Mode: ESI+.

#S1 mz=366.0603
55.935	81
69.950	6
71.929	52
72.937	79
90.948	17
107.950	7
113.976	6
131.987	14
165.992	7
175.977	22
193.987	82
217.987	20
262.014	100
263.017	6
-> Reads as inorganic or metal-containing ion. RT = 2.0 min

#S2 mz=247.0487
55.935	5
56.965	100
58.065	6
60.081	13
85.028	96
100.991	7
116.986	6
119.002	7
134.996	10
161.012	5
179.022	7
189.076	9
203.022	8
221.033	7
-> Probably not a sample metabolite as such: calcium adduct ion, CaC8H15O6+. RT = 1.9 min

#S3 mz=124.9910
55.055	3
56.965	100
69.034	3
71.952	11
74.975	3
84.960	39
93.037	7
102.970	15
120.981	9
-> Reads as inorganic or metal-containing ion. RT = 1.9 min

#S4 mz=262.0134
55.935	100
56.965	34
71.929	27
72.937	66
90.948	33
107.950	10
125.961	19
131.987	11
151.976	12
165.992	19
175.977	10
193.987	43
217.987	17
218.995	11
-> Reads as inorganic or metal-containing ion. RT = 1.9 min

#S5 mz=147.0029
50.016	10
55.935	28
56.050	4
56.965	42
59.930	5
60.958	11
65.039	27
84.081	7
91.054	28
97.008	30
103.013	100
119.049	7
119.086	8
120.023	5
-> Precursor loses CO2 to 103.013. RT = 1.9 min

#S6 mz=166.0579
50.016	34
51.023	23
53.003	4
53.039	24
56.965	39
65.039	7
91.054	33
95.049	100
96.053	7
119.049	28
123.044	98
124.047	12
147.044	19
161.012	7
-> Composition C9H9O3+; not identified further. What was isolated is the M+1 isotope of that ion. RT = 2.0 min

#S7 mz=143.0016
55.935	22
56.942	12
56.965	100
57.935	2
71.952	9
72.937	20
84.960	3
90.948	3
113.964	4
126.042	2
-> Reads as inorganic or metal-containing ion. RT = 2.0 min

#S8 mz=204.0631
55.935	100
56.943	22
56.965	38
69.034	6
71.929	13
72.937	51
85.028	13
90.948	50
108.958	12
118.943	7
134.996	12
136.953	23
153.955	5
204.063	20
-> Composition C9H11NNaO3+; not identified further. This ion alone may not settle the call. Much of the strong signal is not assigned to this ion. RT = 2.0 min

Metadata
Organism: Homo sapiens
Mass spectrometer: Q Exactive
This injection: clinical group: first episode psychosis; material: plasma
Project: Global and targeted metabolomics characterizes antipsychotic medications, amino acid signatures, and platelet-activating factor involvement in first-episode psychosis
